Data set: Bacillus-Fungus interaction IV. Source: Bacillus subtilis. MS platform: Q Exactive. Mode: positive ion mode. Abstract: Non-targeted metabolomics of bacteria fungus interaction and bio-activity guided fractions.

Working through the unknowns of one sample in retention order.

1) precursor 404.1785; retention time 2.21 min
- 84.0809;285 <C5H10N+>
- 86.0965;351 <C5H12N+>
- 98.0962;235 <C6H12N+>
- 102.0551;115 <C4H8NO2+>
- 110.0712;169 <C5H8N3+>
- 118.0866;198 <C5H12NO2+>
- 129.1019;112 <C6H13N2O+>
- 147.1137;104
- 167.1545;399 <C10H19N2+>
- 170.0857;123
- 178.1974;113
- 195.1495;313 <C11H19N2O+>
- 209.0896;123 <C8H14N2NaO3+ (C10H13NO3 lost)>
- 223.1440;204 <C12H19N2O2+ (C6H8NNaO4 lost)>
- 264.7645;128
- 317.1477;1211 <C15H22N2NaO4+ (C3H5NO2 lost)>
- 367.2076;106
- 374.1696;1682 <C17H25N3NaO5+ (CH2O lost)>
- 392.4147;128
- 404.1797;9999 <C18H27N3NaO6+ precursor>
ID: Ion formula probably C18H27N3NaO6+. Confidence 0.65.

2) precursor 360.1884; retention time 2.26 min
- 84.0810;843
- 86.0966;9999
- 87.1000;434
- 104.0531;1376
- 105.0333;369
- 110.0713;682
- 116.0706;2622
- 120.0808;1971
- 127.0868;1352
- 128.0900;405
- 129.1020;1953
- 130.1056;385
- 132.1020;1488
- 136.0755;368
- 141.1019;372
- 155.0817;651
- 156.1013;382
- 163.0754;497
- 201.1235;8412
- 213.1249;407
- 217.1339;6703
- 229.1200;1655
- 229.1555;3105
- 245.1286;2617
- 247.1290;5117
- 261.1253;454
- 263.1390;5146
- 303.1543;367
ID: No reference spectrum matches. Formula: undetermined. Fragments with one fitting formula: 155.0817 C7H11N2O2+, 132.1020 C6H14NO2+, 129.1020 C6H13N2O+, 127.0868 C6H11N2O+, 120.0808 C8H10N+, 116.0706 C5H10NO2+, 110.0713 C5H8N3+, 86.0966 C5H12N+, 84.0810 C5H10N+.

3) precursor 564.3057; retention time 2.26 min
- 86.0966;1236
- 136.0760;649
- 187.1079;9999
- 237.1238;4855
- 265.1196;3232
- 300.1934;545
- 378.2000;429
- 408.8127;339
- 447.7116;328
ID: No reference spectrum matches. Formula: undetermined. Fragments with one fitting formula: 136.0760 C8H10NO+, 86.0966 C5H12N+.

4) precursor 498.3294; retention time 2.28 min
- 84.0810;1999 <C5H10N+>
- 86.0966;5483 <C5H12N+>
- 129.1023;9999 <C6H13N2O+>
- 147.1123;307
- 171.1495;1538 <C9H19N2O+>
- 173.0924;2375 <C7H13N2O3+>
- 187.1079;7944 <C8H15N2O3+>
- 199.1445;2406 <C10H19N2O2+>
- 199.1808;872 <C11H23N2O+>
- 227.1756;923 <C12H23N2O2+>
- 242.1862;1528 <C12H24N3O2+>
- 244.1662;864 <C11H22N3O3+>
- 255.1722;384
- 498.3295;2358 <C24H44N5O6+ precursor>
ID: Ion formula probably C24H44N5O6+. Confidence 0.51.

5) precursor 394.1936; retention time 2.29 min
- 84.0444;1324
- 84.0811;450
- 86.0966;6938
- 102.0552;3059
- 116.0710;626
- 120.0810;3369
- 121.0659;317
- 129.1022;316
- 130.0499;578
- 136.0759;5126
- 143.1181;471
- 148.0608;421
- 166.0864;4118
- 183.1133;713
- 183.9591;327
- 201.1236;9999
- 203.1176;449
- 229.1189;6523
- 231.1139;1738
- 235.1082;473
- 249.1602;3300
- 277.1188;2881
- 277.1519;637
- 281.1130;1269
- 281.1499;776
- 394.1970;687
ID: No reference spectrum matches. Formula: undetermined. Fragments with one fitting formula: 136.0759 C8H10NO+, 130.0499 C5H8NO3+, 120.0810 C8H10N+, 116.0710 C5H10NO2+, 102.0552 C4H8NO2+, 86.0966 C5H12N+, 84.0444 C4H6NO+.

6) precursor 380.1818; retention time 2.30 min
- 120.0809;5434 <C8H10N+>
- 127.0866;1010 <C6H11N2O+>
- 142.0864;1131 <C7H12NO2+>
- 166.0865;1566 <C9H12NO2+>
- 169.0975;619 <C8H13N2O2+>
- 187.1079;9999 <C8H15N2O3+ (C10H11NO3 lost)>
- 215.1029;1612 <C9H15N2O4+ (C9H11NO2 lost)>
- 217.0977;763 <C12H13N2O2+ (C6H13NO4 lost)>
- 233.1135;470 <C9H17N2O5+ (C9H9NO lost)>
- 235.1079;688 <C12H15N2O3+ (C6H11NO3 lost)>
- 263.1029;862 <C13H15N2O4+ (C5H11NO2 lost)>
ID: Likely Asp-Val-Phe, CC(C)C(NC(=O)C(N)CC(=O)O)C(=O)NC(Cc1ccccc1)C(=O)O or a close isomer (C18H25N3O6, [M+H]+). Confidence 0.72.
Candidates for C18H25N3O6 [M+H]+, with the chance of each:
  Asp-Val-Phe, CC(C)C(NC(=O)C(N)CC(=O)O)C(=O)NC(Cc1ccccc1)C(=O)O 0.72
  not listed 0.28

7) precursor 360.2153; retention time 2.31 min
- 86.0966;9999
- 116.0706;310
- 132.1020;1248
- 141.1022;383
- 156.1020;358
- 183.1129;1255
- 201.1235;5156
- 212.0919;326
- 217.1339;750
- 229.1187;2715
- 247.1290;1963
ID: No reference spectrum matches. Formula: undetermined. Fragments with one fitting formula: 132.1020 C6H14NO2+, 86.0966 C5H12N+.

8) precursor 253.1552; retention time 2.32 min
- 84.0809;2671 <C5H10N+ (C8H11NO3 lost)>
- 86.0966;1577 <C5H12N+ (C8H9NO3 lost)>
- 100.1045;506
- 104.1067;551 <C5H14NO+ (C8H7NO2 lost)>
- 105.0699;1865 <C8H9+ (C5H12N2O3 lost)>
- 107.1094;464
- 110.0713;812
- 120.0809;9999 <C8H10N+ (C5H11NO3 lost)>
- 129.1024;2015 <C6H13N2O+ (C7H8O2 lost)>
- 145.0839;635
- 147.0593;601
- 162.0912;5278 <C10H12NO+ (C3H9NO2 lost)>
- 166.0867;6367 <C9H12NO2+ (C4H9NO lost)>
- 179.1180;824 <C10H15N2O+ (C3H6O2 lost)>
- 190.0860;1081 <C11H12NO2+ (C2H9NO lost)>
- 208.0975;1854 <C11H14NO3+ (C2H7N lost)>
- 244.0483;564
ID: [M+NH4]+ of C13H17NO3; best candidate, uncertain: Phe-C4:0, CCCC(=O)NC(Cc1ccccc1)C(=O)O. Confidence 0.61.
Candidates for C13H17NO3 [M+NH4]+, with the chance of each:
  Phe-C4:0, CCCC(=O)NC(Cc1ccccc1)C(=O)O 0.61
  not listed 0.39

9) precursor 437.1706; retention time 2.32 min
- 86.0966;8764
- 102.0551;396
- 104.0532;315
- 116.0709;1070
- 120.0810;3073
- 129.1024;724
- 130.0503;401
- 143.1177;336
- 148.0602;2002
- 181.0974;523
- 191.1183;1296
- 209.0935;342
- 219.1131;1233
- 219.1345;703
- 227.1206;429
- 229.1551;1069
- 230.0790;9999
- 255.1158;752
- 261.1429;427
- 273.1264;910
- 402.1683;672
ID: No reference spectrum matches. Ranked ion formulas (unconfirmed): C16H29N4O8S+ (score 0.18, explains 91%). Fragments with one fitting formula: 129.1024 C6H13N2O+, 120.0810 C8H10N+, 116.0709 C5H10NO2+, 86.0966 C5H12N+.

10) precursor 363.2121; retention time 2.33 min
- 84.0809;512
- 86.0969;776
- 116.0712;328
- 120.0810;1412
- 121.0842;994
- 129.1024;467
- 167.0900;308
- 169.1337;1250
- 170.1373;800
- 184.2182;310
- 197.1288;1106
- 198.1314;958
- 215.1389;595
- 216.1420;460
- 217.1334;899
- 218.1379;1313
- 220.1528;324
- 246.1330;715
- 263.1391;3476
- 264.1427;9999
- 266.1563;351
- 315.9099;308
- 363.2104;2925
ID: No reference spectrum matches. Formula: undetermined. Fragments with one fitting formula: 169.1337 C9H17N2O+, 120.0810 C8H10N+, 86.0969 C5H12N+, 84.0809 C5H10N+.

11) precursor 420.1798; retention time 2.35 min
- 84.0447;412 <C4H6NO+>
- 86.0966;9999 <C5H12N+>
- 102.0548;481 <C4H8NO2+>
- 104.0529;643 <C4H10NS+>
- 130.0499;926 <C5H8NO3+>
- 136.0757;495 <C8H10NO+>
- 148.0606;1949 <C5H10NO4+>
- 227.1218;421 <C11H19N2OS+ (C6H11NO6 lost)>
- 255.1163;1128 <C12H19N2O2S+ (C5H11NO5 lost)>
- 261.1444;516 <C11H21N2O5+ (C6H9NO2S lost)>
- 273.1268;341
- 402.1698;768 <C17H28N3O6S+ (H2O lost)>
ID: Likely formula C17H29N3O7S ([M+H]+, ion C17H30N3O7S+). Confidence 0.80.
Candidates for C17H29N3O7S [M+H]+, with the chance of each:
  CSCCC(NC=O)C(=O)NC(CC(C)C)C(=O)NC(CCC(=O)O)C(=O)O 0.49
  not listed 0.51

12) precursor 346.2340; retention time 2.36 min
- 86.0966;7118 <C5H12N+>
- 101.0710;821 <C4H9N2O+>
- 132.1021;1057 <C6H14NO2+>
- 142.1228;1732 <C8H16NO+>
- 143.1180;437 <C7H15N2O+>
- 152.1070;353
- 169.1335;394
- 187.1442;9999 <C9H19N2O2+ (C7H13NO3 lost)>
- 197.1290;366
- 215.1394;4423 <C10H19N2O3+ (C6H13NO2 lost)>
- 233.1499;2800 <C10H21N2O4+ (C6H11NO lost)>
ID: [M+H]+ of C16H31N3O5; a weak lead is Thr-Leu-Ile, CCC(C)C(NC(=O)C(CC(C)C)NC(=O)C(N)C(C)O)C(=O)O or something close to it. Confidence 0.52.
Candidates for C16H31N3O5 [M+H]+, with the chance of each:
  Thr-Ile-Ile, CCC(C)C(NC(=O)C(NC(=O)C(N)C(C)O)C(C)CC)C(=O)O 0.13
  Thr-Ile-Leu, CCC(C)C(NC(=O)C(N)C(C)O)C(=O)NC(CC(C)C)C(=O)O 0.07
  Thr-Leu-Ile, CCC(C)C(NC(=O)C(CC(C)C)NC(=O)C(N)C(C)O)C(=O)O 0.05
  not listed 0.75

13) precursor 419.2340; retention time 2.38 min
- 86.0966;9315 <C5H12N+>
- 104.0535;356
- 112.0870;304
- 113.0711;719 <C5H9N2O+>
- 120.0808;702 <C8H10N+>
- 127.0868;763 <C6H11N2O+>
- 143.1178;327
- 150.0582;2130 <C5H12NO2S+>
- 155.0814;1356 <C7H11N2O2+>
- 159.0767;876 <C6H11N2O3+>
- 161.0747;466 <C6H13N2OS+>
- 169.1336;474 <C9H17N2O+>
- 171.1140;346
- 185.1650;9999 <C10H21N2O+>
- 188.0714;385
- 207.0802;2746
- 213.1601;4763 <C11H21N2O2+>
- 270.1815;715 <C13H24N3O3+ (C5H11NO2S lost)>
- 272.1754;424 <C16H22N3O+ (C2H13NO4S lost)>
- 320.1614;1716
ID: Likely formula C18H34N4O5S ([M+H]+, ion C18H35N4O5S+). Confidence 0.86.

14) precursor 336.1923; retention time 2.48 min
- 86.0966;9999 <C5H12N+>
- 120.0809;2192 <C8H10N+>
- 143.1181;511 <C7H15N2O+ (C10H11NO3 lost)>
- 166.0865;2805 <C9H12NO2+ (C8H14N2O2 lost)>
- 171.1129;1252 <C8H15N2O2+ (C9H11NO2 lost)>
- 177.1024;755 <C10H13N2O+ (C7H13NO3 lost)>
- 223.1080;2121 <C11H15N2O3+ (C6H11NO lost)>
ID: [M+H]+ of C17H25N3O4; a weak lead is Ile-Gly-Phe, CCC(C)C(N)C(=O)NCC(=O)NC(Cc1ccccc1)C(=O)O or something close to it. Confidence 0.60.
Candidates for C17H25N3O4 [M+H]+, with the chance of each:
  Ile-Gly-Phe, CCC(C)C(N)C(=O)NCC(=O)NC(Cc1ccccc1)C(=O)O 0.60
  Leu-Gly-Phe, CC(C)CC(N)C(=O)NCC(=O)NC(Cc1ccccc1)C(=O)O 0.15
  not listed 0.25

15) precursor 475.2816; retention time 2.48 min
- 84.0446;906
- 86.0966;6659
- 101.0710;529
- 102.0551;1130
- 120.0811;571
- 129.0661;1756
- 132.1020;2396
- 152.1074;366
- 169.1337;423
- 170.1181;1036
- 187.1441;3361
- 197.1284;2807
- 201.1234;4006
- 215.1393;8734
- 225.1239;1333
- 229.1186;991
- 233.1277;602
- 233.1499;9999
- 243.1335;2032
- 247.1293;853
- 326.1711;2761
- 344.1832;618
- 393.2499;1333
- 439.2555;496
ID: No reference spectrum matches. Formula: undetermined. Fragments with one fitting formula: 170.1181 C9H16NO2+, 132.1020 C6H14NO2+, 129.0661 C5H9N2O2+, 120.0811 C8H10N+, 102.0551 C4H8NO2+, 101.0710 C4H9N2O+, 86.0966 C5H12N+, 84.0446 C4H6NO+.

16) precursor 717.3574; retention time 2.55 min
- 130.0656;1179 <C9H8N+>
- 147.0754;483
- 159.0917;4885 <C10H11N2+>
- 160.0423;493
- 171.0777;720
- 171.1169;411 <C13H15+>
- 187.0873;538 <C11H11N2O+>
- 193.2277;486
- 215.1049;446 <C10H11N6+>
- 215.1393;9999 <C10H19N2O3+>
- 230.1154;463 <C10H12N7+>
- 238.0993;514
- 244.1085;1741 <C13H14N3O2+>
- 268.0544;420
- 274.1187;501 <C14H16N3O3+>
- 315.1422;548 <C11H19N6O5+>
- 357.1545;463 <C17H25O8+>
- 383.6550;596
- 399.2731;450
- 475.2315;687
- 485.2144;2023
- 503.2238;1399 <C23H31N6O7+>
ID: Likely formula C33H48N8O10 ([M+H]+, ion C33H49N8O10+). Confidence 0.87.

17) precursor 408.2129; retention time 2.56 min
- 84.0445;504 <C4H6NO+>
- 86.0966;9999 <C5H12N+>
- 102.0551;939 <C4H8NO2+>
- 120.0808;1568 <C8H10N+>
- 166.0864;2033 <C9H12NO2+>
- 197.1289;348
- 215.1394;5009 <C10H19N2O3+ (C10H11NO3 lost)>
- 231.1119;799
- 243.1342;3479 <C11H19N2O4+ (C9H11NO2 lost)>
- 277.1185;2400 <C14H17N2O4+ (C6H13NO2 lost)>
- 295.1280;303
ID: [M+H]+ of C20H29N3O6; a weak lead is Ile-Glu-Phe, CCC(C)C(N)C(=O)NC(CCC(=O)O)C(=O)NC(Cc1ccccc1)C(=O)O or something close to it. Confidence 0.53.
Candidates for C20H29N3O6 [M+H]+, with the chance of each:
  Ile-Glu-Phe, CCC(C)C(N)C(=O)NC(CCC(=O)O)C(=O)NC(Cc1ccccc1)C(=O)O 0.34
  Leu-Glu-Phe, CC(C)CC(N)C(=O)NC(CCC(=O)O)C(=O)NC(Cc1ccccc1)C(=O)O 0.09
  Glu-Ile-Phe, CCC(C)C(NC(=O)C(N)CCC(=O)O)C(=O)NC(Cc1ccccc1)C(=O)O 0.04
  not listed 0.53

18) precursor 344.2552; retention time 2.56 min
- 86.0966;9999 <C5H12N+>
- 132.1020;442 <C6H14NO2+>
- 185.1650;9711 <C10H21N2O+ (C7H13NO3 lost)>
- 213.1599;3947 <C11H21N2O2+ (C6H13NO2 lost)>
- 245.1861;1376 <C12H25N2O3+ (C5H9NO lost)>
ID: [M+H]+ of C17H33N3O4; a weak lead is Val-Leu-Ile, CCC(C)C(NC(=O)C(CC(C)C)NC(=O)C(N)C(C)C)C(=O)O or something close to it. Confidence 0.51.

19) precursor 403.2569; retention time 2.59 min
- 84.0808;549 <C5H10N+>
- 86.0604;765 <C4H8NO+>
- 86.0965;5854 <C5H12N+>
- 102.0866;481
- 110.0716;635 <C5H8N3+>
- 113.0711;698 <C5H9N2O+>
- 131.0815;2054 <C5H11N2O2+>
- 141.0658;3911 <C6H9N2O2+>
- 143.1183;539 <C7H15N2O+>
- 146.1177;9999 <C7H16NO2+>
- 151.0868;640 <C8H11N2O+>
- 159.0767;2250 <C6H11N2O3+>
- 159.0915;521 <C10H11N2+>
- 173.1294;542 <C8H17N2O2+>
- 185.1655;581 <C10H21N2O+>
- 195.1137;633 <C10H15N2O2+>
- 212.1391;1296 <C10H18N3O2+ (C8H17NO4 lost)>
- 240.1344;8549 <C11H18N3O3+ (C7H17NO3 lost)>
- 245.1861;5288 <C12H25N2O3+ (C6H10N2O3 lost)>
- 258.1462;791
- 282.9587;495
- 304.1556;630
- 324.1933;865
- 362.6659;525
- 385.2447;604 <C18H33N4O5+ (H2O lost)>
ID: Ion formula probably C18H35N4O6+. Confidence 0.66.
